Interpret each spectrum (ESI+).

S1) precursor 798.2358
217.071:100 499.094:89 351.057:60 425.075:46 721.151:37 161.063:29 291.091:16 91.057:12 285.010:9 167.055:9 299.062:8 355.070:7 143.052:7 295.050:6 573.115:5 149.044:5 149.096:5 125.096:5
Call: By mass alone: 149.044 C5H9O5+. Formula: undetermined. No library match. Elutes at 11.7 min.

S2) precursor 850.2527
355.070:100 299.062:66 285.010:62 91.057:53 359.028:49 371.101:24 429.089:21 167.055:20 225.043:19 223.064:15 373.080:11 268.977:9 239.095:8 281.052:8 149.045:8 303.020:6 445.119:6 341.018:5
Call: Reads as siloxane background ion. Elutes at 11.7 min.

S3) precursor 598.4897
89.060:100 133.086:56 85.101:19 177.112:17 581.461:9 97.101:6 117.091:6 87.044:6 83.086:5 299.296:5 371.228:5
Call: Tentatively CCCCCCCCCCCCCCCOCCOCCOCCOCCOCCOCCOCCOCCO or a related isomer (C31H64O9, [M+NH4]+). Class: Organooxygen compounds. Elutes at 11.6 min.
Assigned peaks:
- 83.086 = C6H11+
- 85.101 = C6H13+
- 87.044 = C4H7O2+
- 97.101 = C7H13+
- 117.091 = C6H13O2+
- 371.228 = C16H35O9+
- 581.461 = C31H65O9+ (NH3 lost)
Candidates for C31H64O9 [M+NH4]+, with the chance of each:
- CCCCCCCCCCCCCCCOCCOCCOCCOCCOCCOCCOCCOCCO: 0.68
- other: 0.32

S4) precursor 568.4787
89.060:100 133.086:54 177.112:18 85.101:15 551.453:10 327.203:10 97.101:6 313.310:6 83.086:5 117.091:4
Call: Tentatively CCCCCCCCCCCCCCCCOCCOCCOCCOCCOCCOCCOCCO or a related isomer (C30H62O8, [M+NH4]+). Class: Organooxygen compounds. Elutes at 11.9 min.
Assigned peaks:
- 83.086 = C6H11+
- 85.101 = C6H13+
- 97.101 = C7H13+
- 117.091 = C6H13O2+
- 551.453 = C30H63O8+ (NH3 lost)
Candidates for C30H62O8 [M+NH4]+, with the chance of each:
- CCCCCCCCCCCCCCCCOCCOCCOCCOCCOCCOCCOCCO: 0.70
- other: 0.30

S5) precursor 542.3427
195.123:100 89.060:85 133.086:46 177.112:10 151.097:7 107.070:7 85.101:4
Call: By mass alone: 151.097 C6H15O4+, 107.070 C4H11O3+, 89.060 C4H9O2+. Commonly read as 89.060 (polyethylene glycol unit), though other structures fit. Formula candidates: C27H48N3O8+ 0.09. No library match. Elutes at 11.8 min.

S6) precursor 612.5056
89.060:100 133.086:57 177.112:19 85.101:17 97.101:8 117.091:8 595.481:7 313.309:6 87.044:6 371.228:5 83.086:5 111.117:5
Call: Tentatively CCCCCCCCCCCCCCCCOCCOCCOCCOCCOCCOCCOCCOCCO or a related isomer (C32H66O9, [M+NH4]+). Class: Organooxygen compounds. Elutes at 11.9 min.
Assigned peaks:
- 83.086 = C6H11+
- 85.101 = C6H13+
- 87.044 = C4H7O2+
- 97.101 = C7H13+
- 111.117 = C8H15+
- 117.091 = C6H13O2+
- 313.309 = C20H41O2+
- 371.228 = C16H35O9+
Candidates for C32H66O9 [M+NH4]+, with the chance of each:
- CCCCCCCCCCCCCCCCOCCOCCOCCOCCOCCOCCOCCOCCO: 0.54
- other: 0.46

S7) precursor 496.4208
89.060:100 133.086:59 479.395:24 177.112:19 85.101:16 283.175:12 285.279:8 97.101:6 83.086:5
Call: Tentatively 3,6,9,12,15,18-Hexaoxadotriacontan-1-ol, CCCCCCCCCCCCCCOCCOCCOCCOCCOCCOCCO or a related isomer (C26H54O7, [M+NH4]+). Class: Organooxygen compounds. Elutes at 11.4 min.
Assigned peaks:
- 83.086 = C6H11+
- 85.101 = C6H13+
- 97.101 = C7H13+
- 283.175 = C12H27O7+
- 479.395 = C26H55O7+ (NH3 lost)
Candidates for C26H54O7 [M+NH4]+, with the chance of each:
- 3,6,9,12,15,18-Hexaoxadotriacontan-1-ol, CCCCCCCCCCCCCCOCCOCCOCCOCCOCCOCCO: 0.59
- other: 0.41

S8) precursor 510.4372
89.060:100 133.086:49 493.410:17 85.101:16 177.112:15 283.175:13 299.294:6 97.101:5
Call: Tentatively CCCCCCCCCCCCCCCOCCOCCOCCOCCOCCOCCO or a related isomer (C27H56O7, [M+NH4]+). Elutes at 11.6 min.
Assigned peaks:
- 85.101 = C6H13+
- 97.101 = C7H13+
- 283.175 = C12H27O7+
- 493.410 = C27H57O7+ (NH3 lost)
Candidates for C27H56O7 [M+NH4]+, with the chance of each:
- CCCCCCCCCCCCCCCOCCOCCOCCOCCOCCOCCO: 0.51
- other: 0.49

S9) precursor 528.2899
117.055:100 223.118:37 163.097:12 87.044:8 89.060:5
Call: By mass alone: 163.097 C7H15O4+, 117.055 C5H9O3+, 87.044 C4H7O2+. Formula: undetermined. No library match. Elutes at 11.4 min.

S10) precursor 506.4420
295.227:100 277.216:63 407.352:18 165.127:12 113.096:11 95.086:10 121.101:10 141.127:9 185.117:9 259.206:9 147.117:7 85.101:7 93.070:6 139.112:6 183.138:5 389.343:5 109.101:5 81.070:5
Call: Formula candidates: C28H60NO6+ 0.68. If right, neutral C28H56O6, [M+NH4]+. If C28H60NO6+: peaks explained: 407.352 C26H47O3+, 277.216 C18H29O2+, 259.206 C18H27O+, 185.117 C10H17O3+, 183.138 C11H19O2+, 165.127 C11H17O+, 147.117 C11H15+, 141.127 C9H17O+, 139.112 C9H15O+, 113.096 C7H13O+, 109.101 C8H13+, 95.086 C7H11+, 93.070 C7H9+, 85.101 C6H13+, 81.070 C6H9+. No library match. Elutes at 11.5 min.

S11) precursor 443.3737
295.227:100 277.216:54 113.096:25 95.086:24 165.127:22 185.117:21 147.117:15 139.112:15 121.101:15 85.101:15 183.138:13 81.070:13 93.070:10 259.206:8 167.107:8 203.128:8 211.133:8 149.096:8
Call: By mass alone: 167.107 C10H15O2+, 165.127 C11H17O+, 147.117 C11H15+, 139.112 C9H15O+, 113.096 C7H13O+, 95.086 C7H11+, 93.070 C7H9+, 85.101 C6H13+, 81.070 C6H9+. Formula candidates: C26H51O5+ 0.48. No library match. Elutes at 11.5 min.

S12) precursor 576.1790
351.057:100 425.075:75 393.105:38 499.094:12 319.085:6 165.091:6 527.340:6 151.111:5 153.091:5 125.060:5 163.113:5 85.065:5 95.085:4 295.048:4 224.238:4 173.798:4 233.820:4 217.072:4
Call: By mass alone: 153.091 C9H13O2+. Formula: undetermined. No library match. Elutes at 11.5 min.

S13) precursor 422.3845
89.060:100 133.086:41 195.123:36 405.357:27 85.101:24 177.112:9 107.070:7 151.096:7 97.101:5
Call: Tentatively 2-[2-[2-(2-pentadecoxyethoxy)ethoxy]ethoxy]ethanol, CCCCCCCCCCCCCCCOCCOCCOCCOCCO or a related isomer (C23H48O5, [M+NH4]+). Class: Organooxygen compounds. Elutes at 11.6 min.
Assigned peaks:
- 85.101 = C6H13+
- 97.101 = C7H13+
- 107.070 = C4H11O3+
- 151.096 = C6H15O4+
- 195.123 = C8H19O5+
- 405.357 = C23H49O5+ (NH3 lost)
Candidates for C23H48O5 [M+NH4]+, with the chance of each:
- 2-[2-[2-(2-pentadecoxyethoxy)ethoxy]ethoxy]ethanol, CCCCCCCCCCCCCCCOCCOCCOCCOCCO: 0.52
- other: 0.48

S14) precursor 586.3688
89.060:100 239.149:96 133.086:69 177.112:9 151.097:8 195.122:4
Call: By mass alone: 151.097 C6H15O4+, 89.060 C4H9O2+. Commonly read as 89.060 (polyethylene glycol unit), though other structures fit. Formula: undetermined. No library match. Elutes at 11.8 min.

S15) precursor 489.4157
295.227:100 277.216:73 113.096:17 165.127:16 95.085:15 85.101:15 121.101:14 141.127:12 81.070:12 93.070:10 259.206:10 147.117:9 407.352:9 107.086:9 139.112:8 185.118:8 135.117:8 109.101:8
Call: Tentative composition C28H57O6+. Some main peaks are unassigned, so the spectrum may be mixed. Elutes at 11.5 min.

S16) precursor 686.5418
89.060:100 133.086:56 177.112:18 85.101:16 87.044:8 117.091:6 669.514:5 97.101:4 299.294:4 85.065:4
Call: Tentatively CCCCCCCCCCCCCCCOCCOCCOCCOCCOCCOCCOCCOCCOCCOCCO or a related isomer (C35H72O11, [M+NH4]+). Class: Organooxygen compounds. Elutes at 11.5 min.
Assigned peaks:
- 85.065 = C5H9O+
- 85.101 = C6H13+
- 87.044 = C4H7O2+
- 89.060 = C4H9O2+
- 97.101 = C7H13+
- 117.091 = C6H13O2+
- 177.112 = C8H17O4+
- 299.294 = C19H39O2+
- 669.514 = C35H73O11+ (NH3 lost)
Candidates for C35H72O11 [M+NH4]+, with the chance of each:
- CCCCCCCCCCCCCCCOCCOCCOCCOCCOCCOCCOCCOCCOCCOCCO: 0.61
- other: 0.39

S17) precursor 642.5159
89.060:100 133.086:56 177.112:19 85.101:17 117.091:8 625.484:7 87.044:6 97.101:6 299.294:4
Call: Tentatively CCCCCCCCCCCCCCCOCCOCCOCCOCCOCCOCCOCCOCCOCCO or a related isomer (C33H68O10, [M+NH4]+). Class: Organooxygen compounds. Elutes at 11.6 min.
Assigned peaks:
- 85.101 = C6H13+
- 87.044 = C4H7O2+
- 89.060 = C4H9O2+
- 97.101 = C7H13+
- 117.091 = C6H13O2+
- 177.112 = C8H17O4+
- 299.294 = C19H39O2+
Candidates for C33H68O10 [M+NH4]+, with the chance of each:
- CCCCCCCCCCCCCCCOCCOCCOCCOCCOCCOCCOCCOCCOCCO: 0.51
- other: 0.49

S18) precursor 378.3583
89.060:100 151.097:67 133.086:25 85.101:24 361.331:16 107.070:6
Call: Tentatively 2-[2-(2-pentadecoxyethoxy)ethoxy]ethanol, CCCCCCCCCCCCCCCOCCOCCOCCO or a related isomer (C21H44O4, [M+NH4]+). Class: Organooxygen compounds. Elutes at 11.6 min.
Assigned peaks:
- 85.101 = C6H13+
- 107.070 = C4H11O3+
- 151.097 = C6H15O4+
- 361.331 = C21H45O4+ (NH3 lost)
Candidates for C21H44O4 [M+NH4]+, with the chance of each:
- 2-[2-(2-pentadecoxyethoxy)ethoxy]ethanol, CCCCCCCCCCCCCCCOCCOCCOCCO: 0.66
- other: 0.34

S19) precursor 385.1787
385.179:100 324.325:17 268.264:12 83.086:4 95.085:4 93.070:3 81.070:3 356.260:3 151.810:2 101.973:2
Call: By mass alone: 95.085 C7H11+, 93.070 C7H9+, 83.086 C6H11+, 81.070 C6H9+. Formula: undetermined. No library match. Elutes at 11.9 min.

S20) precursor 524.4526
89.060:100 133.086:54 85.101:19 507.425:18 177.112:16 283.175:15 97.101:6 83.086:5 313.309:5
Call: Tentatively CCCCCCCCCCCCCCCCOCCOCCOCCOCCOCCOCCO or a related isomer (C28H58O7, [M+NH4]+). Class: Organooxygen compounds. Elutes at 11.9 min.
Assigned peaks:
- 83.086 = C6H11+
- 85.101 = C6H13+
- 97.101 = C7H13+
- 283.175 = C12H27O7+
- 507.425 = C28H59O7+ (NH3 lost)
Candidates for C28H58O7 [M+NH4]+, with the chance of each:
- CCCCCCCCCCCCCCCCOCCOCCOCCOCCOCCOCCO: 0.57
- other: 0.43

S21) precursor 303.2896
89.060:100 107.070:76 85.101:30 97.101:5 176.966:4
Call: Tentatively 2-(2-tetradecoxyethoxy)ethanol, CCCCCCCCCCCCCCOCCOCCO or a related isomer (C18H38O3, [M+H]+). Elutes at 11.4 min.
Assigned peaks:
- 85.101 = C6H13+
- 97.101 = C7H13+
- 107.070 = C4H11O3+ (C14H28 lost)
Candidates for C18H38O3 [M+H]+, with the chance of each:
- 2-(2-tetradecoxyethoxy)ethanol, CCCCCCCCCCCCCCOCCOCCO: 0.52
- other: 0.48

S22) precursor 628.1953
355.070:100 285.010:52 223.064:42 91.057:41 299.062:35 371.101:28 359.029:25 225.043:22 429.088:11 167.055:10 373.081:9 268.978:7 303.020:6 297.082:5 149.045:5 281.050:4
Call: Reads as siloxane background ion. Elutes at 11.5 min.

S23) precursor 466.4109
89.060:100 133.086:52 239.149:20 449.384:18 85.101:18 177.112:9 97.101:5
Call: Tentatively CCCCCCCCCCCCCCCOCCOCCOCCOCCOCCO or a related isomer (C25H52O6, [M+NH4]+). Class: Organooxygen compounds. Elutes at 11.6 min.
Assigned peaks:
- 85.101 = C6H13+
- 97.101 = C7H13+
- 239.149 = C10H23O6+
- 449.384 = C25H53O6+ (NH3 lost)
Candidates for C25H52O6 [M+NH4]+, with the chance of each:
- CCCCCCCCCCCCCCCOCCOCCOCCOCCOCCO: 0.54
- other: 0.46

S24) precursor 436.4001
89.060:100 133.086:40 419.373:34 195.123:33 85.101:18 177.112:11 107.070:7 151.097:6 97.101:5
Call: Likely 2-[2-[2-(2-hexadecoxyethoxy)ethoxy]ethoxy]ethanol, CCCCCCCCCCCCCCCCOCCOCCOCCOCCO or a close isomer (C24H50O5, [M+NH4]+). Class: Organooxygen compounds. Elutes at 11.9 min.
Assigned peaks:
- 85.101 = C6H13+
- 97.101 = C7H13+
- 107.070 = C4H11O3+
- 151.097 = C6H15O4+
- 195.123 = C8H19O5+
- 419.373 = C24H51O5+ (NH3 lost)
Candidates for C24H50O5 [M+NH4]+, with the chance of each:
- 2-[2-[2-(2-hexadecoxyethoxy)ethoxy]ethoxy]ethanol, CCCCCCCCCCCCCCCCOCCOCCOCCOCCO: 0.73
- other: 0.27

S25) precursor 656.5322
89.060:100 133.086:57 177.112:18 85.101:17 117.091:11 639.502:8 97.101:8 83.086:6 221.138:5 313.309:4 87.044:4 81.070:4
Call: Tentatively CCCCCCCCCCCCCCCCOCCOCCOCCOCCOCCOCCOCCOCCOCCO or a related isomer (C34H70O10, [M+NH4]+). Class: Organooxygen compounds. Elutes at 11.8 min.
Assigned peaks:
- 81.070 = C6H9+
- 83.086 = C6H11+
- 85.101 = C6H13+
- 87.044 = C4H7O2+
- 97.101 = C7H13+
- 117.091 = C6H13O2+
- 313.309 = C20H41O2+
Candidates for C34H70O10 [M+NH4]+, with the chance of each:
- CCCCCCCCCCCCCCCCOCCOCCOCCOCCOCCOCCOCCOCCOCCO: 0.65
- other: 0.35

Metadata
Source given for the study: environmental samples
Mass spectrometer: Q Exactive
Preparation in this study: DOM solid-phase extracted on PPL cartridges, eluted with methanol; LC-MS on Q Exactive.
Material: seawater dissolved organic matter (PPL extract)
Extract: PPL solid-phase extraction, methanol
Setting: water depth 150 m
Dataset: DOM - Patagonia Fjord
Accession: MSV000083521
